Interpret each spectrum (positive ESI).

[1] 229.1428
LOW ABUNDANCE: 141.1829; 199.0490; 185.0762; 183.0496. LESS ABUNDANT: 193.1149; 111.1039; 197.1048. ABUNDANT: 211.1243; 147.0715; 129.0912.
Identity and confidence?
Best ion formula, uncertain: C12H21O4+. This scan alone may not settle the call. Some main peaks are unassigned, so the spectrum may be mixed. Retention time: 8.7 min.

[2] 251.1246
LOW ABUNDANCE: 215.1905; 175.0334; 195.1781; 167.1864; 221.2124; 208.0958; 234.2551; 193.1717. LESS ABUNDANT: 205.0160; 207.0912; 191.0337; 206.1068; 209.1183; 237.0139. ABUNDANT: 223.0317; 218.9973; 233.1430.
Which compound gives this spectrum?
Ion formula C12H20NaO4+; adduct and structure open. Another ion of the same compound would help confirm this. Some main peaks are unassigned, so the spectrum may be mixed. Retention time: 8.7 min.

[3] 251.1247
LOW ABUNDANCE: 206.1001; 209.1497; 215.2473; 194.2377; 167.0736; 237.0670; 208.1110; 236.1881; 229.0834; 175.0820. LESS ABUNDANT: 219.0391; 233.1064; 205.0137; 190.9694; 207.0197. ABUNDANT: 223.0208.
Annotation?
Best ion formula, uncertain: C12H20NaO4+. Another ion of the same compound would help confirm this. Some main peaks are unassigned, so the spectrum may be mixed. Retention time: 9.0 min.

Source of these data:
Sample origin: Homo sapiens
Mass spectrometer: LTQ Orbitrap Velos (Thermo Scientific)
Sample metadata: material: maternal plasma
Title: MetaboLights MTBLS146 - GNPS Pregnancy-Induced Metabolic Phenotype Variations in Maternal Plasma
